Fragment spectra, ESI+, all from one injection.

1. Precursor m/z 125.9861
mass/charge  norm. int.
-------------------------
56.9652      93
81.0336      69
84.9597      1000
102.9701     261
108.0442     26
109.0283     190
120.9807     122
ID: Probably not a sample metabolite as such: calcium adduct ion, CaC3H4NO2+. Confidence 0.65. Eluted at 2.0 min.

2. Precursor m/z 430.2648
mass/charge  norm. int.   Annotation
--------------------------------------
70.0654      419
86.0965      1000
87.0441      415          C4H7O2+
89.0597      864          C4H9O2+
103.0390     980          C4H7O3+
132.1019     317
133.0860     639          C6H13O3+
177.1125     271          C8H17O4+
182.1290     271
183.1136     282
200.1396     295
228.1344     460
385.2062     461          C16H33O10+ loss of C2H7N
430.2643     285          C18H40NO10+ precursor
ID: Tentative composition C18H40NO10+. Confidence 0.83. Eluted at 1.8 min.

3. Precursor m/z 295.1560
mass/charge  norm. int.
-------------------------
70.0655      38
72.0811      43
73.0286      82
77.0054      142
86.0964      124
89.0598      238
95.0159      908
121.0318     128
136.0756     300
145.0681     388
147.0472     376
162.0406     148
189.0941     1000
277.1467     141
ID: Losses from the precursor: H2O to 277.1467. Small ions: 89.0598 C4H9O2+, 86.0964 C5H12N+, 73.0286 C3H5O2+. Commonly read as 89.0598 (polyethylene glycol unit), though other structures fit. Eluted at 1.8 min.

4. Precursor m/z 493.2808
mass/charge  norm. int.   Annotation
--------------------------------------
98.0964      138          C6H12N+
100.0757     90           C5H10NO+
112.1120     82           C7H14N+
119.0491     134          C8H7O+
120.0571     89           C8H8O+•
129.1385     71           C7H17N2+
155.1178     312          C8H15N2O+
212.1756     56           C11H22N3O+
214.1913     84           C11H24N3O+
229.2022     166          C11H25N4O+
251.0700     190          C16H11O3+
265.0855     518          C17H13O3+
464.2542     88           C27H34N3O4+ loss of CH3N
493.2809     1000         C28H37N4O4+ precursor
ID: [M+H]+ of C28H36N4O4; a weak lead is O=C1C2c3cc(ccc3OC2c2ccc(O)cc2)C2CC(O)=NCCCN1CCCCNCCCN2 or something close to it. Class: 2-arylbenzofuran flavonoids. Confidence 0.52. Eluted at 1.9 min.
Ranked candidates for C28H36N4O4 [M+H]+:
  O=C1C2c3cc(ccc3OC2c2ccc(O)cc2)C2CC(O)=NCCCN1CCCCNCCCN2 35%
  O=C1CC2NCCCNCCCCN(CCCN1)C(=O)C=Cc1ccc(O)c(c1)Oc1ccc2cc1 12%
  O=C1CC2NCCCNCCCCN(CCCN1)C(=O)C1c3c(cccc32)OC1c1ccc(O)cc1 11%
  O=C1CC2NCCCCNCCCN(CCCN1)C(=O)C1c3cc2ccc3OC1c1ccc(O)cc1 6%
  other 36%

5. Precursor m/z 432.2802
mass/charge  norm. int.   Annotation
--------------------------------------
87.0442      56           C4H7O2+
89.0597      1000         C4H9O2+
107.0703     21
131.0702     22
133.0859     628          C6H13O3+
177.1122     180          C8H17O4+
221.1383     30
415.2538     143          C18H39O10+ loss of NH3
ID: Likely Nonaethylene glycol, OCCOCCOCCOCCOCCOCCOCCOCCOCCO (C18H38O10, [M+NH4]+). Class: Organooxygen compounds. Confidence 0.88. Eluted at 1.9 min.
Ranked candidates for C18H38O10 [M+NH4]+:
  Nonaethylene glycol, OCCOCCOCCOCCOCCOCCOCCOCCOCCO 88%
  other 12%

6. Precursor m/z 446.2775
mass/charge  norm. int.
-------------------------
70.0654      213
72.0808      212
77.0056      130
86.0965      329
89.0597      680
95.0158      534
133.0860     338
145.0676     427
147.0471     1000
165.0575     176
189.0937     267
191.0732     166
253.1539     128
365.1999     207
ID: Small ions: 133.0860 C6H13O3+, 89.0597 C4H9O2+, 86.0965 C5H12N+, 72.0808 C4H10N+, 70.0654 C4H8N+. Commonly read as 133.0860 (polyethylene glycol unit), 89.0597 (polyethylene glycol unit), 86.0965 (leucine or isoleucine immonium), though other structures fit. Eluted at 2.0 min.

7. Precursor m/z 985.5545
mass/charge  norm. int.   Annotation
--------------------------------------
98.0964      65           C6H12N+
100.0756     40           C5H10NO+
112.1120     27
129.1385     35
155.1179     123          C8H15N2O+
214.1913     56           C11H24N3O+
229.2022     95           C11H25N4O+
251.0699     77           C16H11O3+
265.0855     226
322.1433     31
450.2383     37
464.2542     59
493.2809     1000
494.2836     86
ID: Tentative composition C56H73N8O8+. Confidence 0.62. Eluted at 1.9 min.

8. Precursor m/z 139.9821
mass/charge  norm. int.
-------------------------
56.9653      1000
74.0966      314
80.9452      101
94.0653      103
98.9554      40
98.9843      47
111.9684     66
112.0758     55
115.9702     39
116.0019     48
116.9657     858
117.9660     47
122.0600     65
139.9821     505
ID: Likely inorganic or metal-containing ion. Confidence 0.80. Eluted at 1.8 min.

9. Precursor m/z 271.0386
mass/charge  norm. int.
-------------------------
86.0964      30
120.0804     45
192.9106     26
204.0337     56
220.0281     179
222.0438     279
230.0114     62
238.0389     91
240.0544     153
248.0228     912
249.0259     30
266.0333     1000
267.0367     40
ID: Likely metal adduct ion. Confidence 0.66. Eluted at 1.8 min.

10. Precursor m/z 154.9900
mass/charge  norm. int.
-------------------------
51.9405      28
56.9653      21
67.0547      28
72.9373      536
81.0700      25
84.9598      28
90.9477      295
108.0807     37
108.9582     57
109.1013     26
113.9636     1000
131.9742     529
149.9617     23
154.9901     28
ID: Likely inorganic or metal-containing ion. Confidence 0.80. Eluted at 2.0 min.

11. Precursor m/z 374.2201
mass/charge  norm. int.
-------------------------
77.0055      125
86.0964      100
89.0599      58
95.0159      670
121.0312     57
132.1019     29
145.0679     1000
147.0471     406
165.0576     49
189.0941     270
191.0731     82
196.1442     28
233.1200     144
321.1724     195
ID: Small ions: 89.0599 C4H9O2+, 86.0964 C5H12N+. Eluted at 1.9 min.

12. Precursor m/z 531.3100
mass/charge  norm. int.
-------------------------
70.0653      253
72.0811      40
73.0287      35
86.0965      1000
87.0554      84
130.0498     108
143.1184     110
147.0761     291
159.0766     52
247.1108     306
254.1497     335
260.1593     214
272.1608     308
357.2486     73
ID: Small ions: 159.0766 C6H11N2O3+, 147.0761 C5H11N2O3+, 143.1184 C7H15N2O+, 130.0498 C5H8NO3+, 87.0554 C3H7N2O+, 86.0965 C5H12N+, 70.0653 C4H8N+. Commonly read as 86.0965 (leucine or isoleucine immonium), 70.0653 (proline immonium), though other structures fit. Eluted at 1.8 min.

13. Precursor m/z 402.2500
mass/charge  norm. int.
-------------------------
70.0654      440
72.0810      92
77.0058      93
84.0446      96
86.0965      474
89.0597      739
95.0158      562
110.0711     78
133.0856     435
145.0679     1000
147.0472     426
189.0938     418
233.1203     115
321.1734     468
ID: Tentative composition C20H36NO7+. A better scan would help confirm this. Some main peaks are unassigned, so the spectrum may be mixed. Eluted at 1.9 min.

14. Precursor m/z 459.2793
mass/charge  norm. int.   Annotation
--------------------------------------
86.0963      36
87.0441      81           C4H7O2+
89.0597      1000         C4H9O2+
103.0388     47           C4H7O3+
107.0704     25
133.0859     545          C6H13O3+
177.1121     134          C8H17O4+
447.3464     24
ID: [M+H]+ of C20H42O11; best candidate, uncertain: decaethylene glycol, OCCOCCOCCOCCOCCOCCOCCOCCOCCOCCO. Class: Organooxygen compounds. Confidence 0.67. Eluted at 1.9 min.
Ranked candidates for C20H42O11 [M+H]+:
  decaethylene glycol, OCCOCCOCCOCCOCCOCCOCCOCCOCCOCCO 67%
  other 33%

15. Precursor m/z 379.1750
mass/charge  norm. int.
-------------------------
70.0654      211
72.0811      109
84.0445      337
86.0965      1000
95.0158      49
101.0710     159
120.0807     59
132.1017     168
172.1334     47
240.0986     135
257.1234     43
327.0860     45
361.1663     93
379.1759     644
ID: Tentative formulas, best first: C21H23N4O3+ (score 0.54, explains 81%). Top candidate: [M+H]+ of C21H22N4O3. Under C21H23N4O3+: fragments: 361.1663 C21H21N4O2+, 132.1017 C6H14NO2+, 120.0807 C8H10N+, 101.0710 C4H9N2O+, 86.0965 C5H12N+, 84.0445 C4H6NO+, 72.0811 C4H10N+, 70.0654 C4H8N+. Eluted at 1.9 min.

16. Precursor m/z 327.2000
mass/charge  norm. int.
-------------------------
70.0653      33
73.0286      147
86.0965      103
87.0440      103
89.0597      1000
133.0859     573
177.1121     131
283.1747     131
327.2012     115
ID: Small ions: 133.0859 C6H13O3+, 89.0597 C4H9O2+, 87.0440 C4H7O2+, 86.0965 C5H12N+, 73.0286 C3H5O2+. Commonly read as 133.0859 (polyethylene glycol unit), 89.0597 (polyethylene glycol unit), though other structures fit. Eluted at 1.9 min.

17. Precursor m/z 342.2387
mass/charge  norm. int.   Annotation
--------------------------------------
70.0654      142          C4H8N+
86.0965      900          C5H12N+
87.0443      23
116.0707     1000         C5H10NO2+
117.0740     20
199.1806     450          C11H23N2O+
200.1833     21
227.1755     169          C12H23N2O2+
229.1546     29
ID: [M+H]+ of C17H31N3O4; a weak lead is Ile-Ile-Pro, CCC(C)C(N)C(=O)NC(C(=O)N1CCCC1C(=O)O)C(C)CC or something close to it. Class: Carboxylic acids and derivatives. Confidence 0.53. Eluted at 1.9 min.
Ranked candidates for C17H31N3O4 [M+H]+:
  Ile-Ile-Pro, CCC(C)C(N)C(=O)NC(C(=O)N1CCCC1C(=O)O)C(C)CC 25%
  Ile-Leu-Pro, CCC(C)C(N)C(=O)NC(CC(C)C)C(=O)N1CCCC1C(=O)O 8%
  Leu-Ile-Pro, CCC(C)C(NC(=O)C(N)CC(C)C)C(=O)N1CCCC1C(=O)O 5%
  Leu-Leu-Pro, CC(C)CC(N)C(=O)NC(CC(C)C)C(=O)N1CCCC1C(=O)O 5%
  other 57%

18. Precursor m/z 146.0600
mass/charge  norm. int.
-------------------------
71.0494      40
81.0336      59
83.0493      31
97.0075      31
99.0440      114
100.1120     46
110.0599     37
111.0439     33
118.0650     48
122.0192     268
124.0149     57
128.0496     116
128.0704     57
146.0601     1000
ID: Composition C9H8NO+; not identified further. Eluted at 1.8 min.

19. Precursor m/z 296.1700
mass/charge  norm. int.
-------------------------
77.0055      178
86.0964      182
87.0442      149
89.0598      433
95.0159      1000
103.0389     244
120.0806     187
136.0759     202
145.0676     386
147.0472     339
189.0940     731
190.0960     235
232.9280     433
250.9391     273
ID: Tentative composition C12H26NO7+. A better scan would help confirm this. Some main peaks are unassigned, so the spectrum may be mixed. Eluted at 1.8 min.

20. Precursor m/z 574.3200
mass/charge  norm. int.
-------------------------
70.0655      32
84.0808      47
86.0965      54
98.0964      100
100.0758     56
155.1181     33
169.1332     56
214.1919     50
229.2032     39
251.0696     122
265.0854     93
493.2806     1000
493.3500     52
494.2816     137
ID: Small ions: 100.0758 C5H10NO+, 98.0964 C6H12N+, 86.0965 C5H12N+. Eluted at 1.8 min.

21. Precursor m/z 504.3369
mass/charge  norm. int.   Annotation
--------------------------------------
70.0654      103
72.0811      71
86.0965      111
87.0440      206          C4H7O2+
89.0597      1000         C4H9O2+
103.0389     563          C4H7O3+
131.0702     73           C6H11O3+
133.0858     775          C6H13O3+
147.0650     101          C6H11O4+
161.0443     64           C6H9O5+
177.1122     253          C8H17O4+
191.0912     76           C8H15O5+
459.2804     141          C20H43O11+ loss of C2H7N
504.3376     64           C22H50NO11+ precursor
ID: Ion C22H50NO11+, likely [M+NH4]+ of C22H46O11; structure open. Class: Organooxygen compounds. Confidence 0.75. Eluted at 2.0 min.
Ranked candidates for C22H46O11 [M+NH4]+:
  CCOCCOCCOCCOCCOCCOCCOCCOCCOCCOCCO 30%
  other 70%

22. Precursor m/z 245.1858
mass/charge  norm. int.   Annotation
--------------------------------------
70.0653      122          C4H8N+
86.0965      1000         C5H12N+
120.0807     122          C8H10N+
132.1020     27
171.0644     85
222.9004     22
240.9118     47
245.1858     56           C12H25N2O3+ precursor
ID: [M+H]+ of C12H24N2O3; a weak lead is H-Leu-Ile-OH, CCC(C)C(NC(=O)C(N)CC(C)C)C(=O)O or something close to it. Class: Carboxylic acids and derivatives. Confidence 0.55. Eluted at 1.8 min.

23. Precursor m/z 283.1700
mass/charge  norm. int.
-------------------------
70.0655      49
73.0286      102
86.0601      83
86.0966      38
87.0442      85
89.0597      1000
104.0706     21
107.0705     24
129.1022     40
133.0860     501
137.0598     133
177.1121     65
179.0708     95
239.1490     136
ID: Small ions: 133.0860 C6H13O3+, 89.0597 C4H9O2+, 87.0442 C4H7O2+, 73.0286 C3H5O2+. Commonly read as 133.0860 (polyethylene glycol unit), 89.0597 (polyethylene glycol unit), though other structures fit. Eluted at 1.8 min.

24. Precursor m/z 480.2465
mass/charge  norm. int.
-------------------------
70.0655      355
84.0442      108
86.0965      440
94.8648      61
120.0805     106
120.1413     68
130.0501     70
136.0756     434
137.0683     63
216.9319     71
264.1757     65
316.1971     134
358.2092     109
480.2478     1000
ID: Small ions: 130.0501 C5H8NO3+, 120.0805 C8H10N+, 86.0965 C5H12N+, 84.0442 C4H6NO+, 70.0655 C4H8N+. Commonly read as 120.0805 (phenylalanine immonium), 86.0965 (leucine or isoleucine immonium), 84.0442 (glutamate or glutamine fragment), though other structures fit. Eluted at 1.7 min.

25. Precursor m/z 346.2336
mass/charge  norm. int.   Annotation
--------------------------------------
56.0499      23
70.0654      27
74.0602      96           C3H8NO+
86.0965      352          C5H12N+
101.0709     150          C4H9N2O+
132.1018     35
142.1226     64           C8H16NO+
143.1179     52           C7H15N2O+
187.1440     1000         C9H19N2O2+
188.1473     50
215.1390     272          C10H19N2O3+
233.1496     35
245.1855     23
ID: [M+H]+ of C16H31N3O5; a weak lead is Thr-Leu-Ile, CCC(C)C(NC(=O)C(CC(C)C)NC(=O)C(N)C(C)O)C(=O)O or something close to it. Class: Polypeptides. Confidence 0.52. Eluted at 2.0 min.
Ranked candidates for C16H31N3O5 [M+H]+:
  Thr-Ile-Ile, CCC(C)C(NC(=O)C(NC(=O)C(N)C(C)O)C(C)CC)C(=O)O 13%
  Thr-Ile-Leu, CCC(C)C(NC(=O)C(N)C(C)O)C(=O)NC(CC(C)C)C(=O)O 7%
  Thr-Leu-Ile, CCC(C)C(NC(=O)C(CC(C)C)NC(=O)C(N)C(C)O)C(=O)O 5%
  other 75%

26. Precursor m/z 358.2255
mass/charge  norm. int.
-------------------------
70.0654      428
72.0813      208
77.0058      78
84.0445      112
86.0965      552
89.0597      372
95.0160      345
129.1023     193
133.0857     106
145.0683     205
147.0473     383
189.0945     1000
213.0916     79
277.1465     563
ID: Small ions: 129.1023 C6H13N2O+, 89.0597 C4H9O2+, 86.0965 C5H12N+, 84.0445 C4H6NO+, 72.0813 C4H10N+, 70.0654 C4H8N+. Commonly read as 89.0597 (polyethylene glycol unit), 86.0965 (leucine or isoleucine immonium), 70.0654 (proline immonium), though other structures fit. Eluted at 1.8 min.

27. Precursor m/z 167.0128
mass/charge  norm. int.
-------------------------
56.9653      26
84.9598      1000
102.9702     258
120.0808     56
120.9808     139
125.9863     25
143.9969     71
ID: Likely inorganic or metal-containing ion. Confidence 0.80. Eluted at 1.8 min.

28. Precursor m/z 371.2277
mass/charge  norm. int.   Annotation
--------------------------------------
87.0442      44           C4H7O2+
89.0597      1000         C4H9O2+
107.0703     23
133.0859     532          C6H13O3+
177.1122     125          C8H17O4+
371.2268     32           C16H35O9+ precursor
ID: Likely Octaethylene glycol, OCCOCCOCCOCCOCCOCCOCCOCCO (C16H34O9, [M+H]+). Class: Organooxygen compounds. Confidence 0.73. Eluted at 1.8 min.
Ranked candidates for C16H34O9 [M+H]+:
  Octaethylene glycol, OCCOCCOCCOCCOCCOCCOCCOCCO 73%
  other 27%

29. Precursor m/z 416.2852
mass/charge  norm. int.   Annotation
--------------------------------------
70.0654      112
73.0288      70           C3H5O2+
86.0964      59
87.0441      78           C4H7O2+
89.0597      1000         C4H9O2+
103.0390     271          C4H7O3+
133.0859     759          C6H13O3+
147.0656     40           C6H11O4+
177.1122     259          C8H17O4+
187.1076     83
283.1750     50           C12H27O7+
327.2013     42           C14H31O8+ loss of C4H11NO
371.2278     418          C16H35O9+ loss of C2H7N
416.2857     90           C18H42NO9+ precursor
ID: Ion C18H42NO9+, likely [M+NH4]+ of C18H38O9; structure open. Class: Organooxygen compounds. Confidence 0.83. Eluted at 1.8 min.
Ranked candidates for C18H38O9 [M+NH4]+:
  3,6,9,12,15,18,21,24-octaoxahexacosan-1-ol, CCOCCOCCOCCOCCOCCOCCOCCOCCO 41%
  other 59%

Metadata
Source given for the study: environmental samples
Mass spectrometer: Q Exactive
Preparation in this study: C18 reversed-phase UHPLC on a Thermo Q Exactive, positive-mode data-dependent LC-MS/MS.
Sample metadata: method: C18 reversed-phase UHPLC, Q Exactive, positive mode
Title: EMP 500 Metabolomics
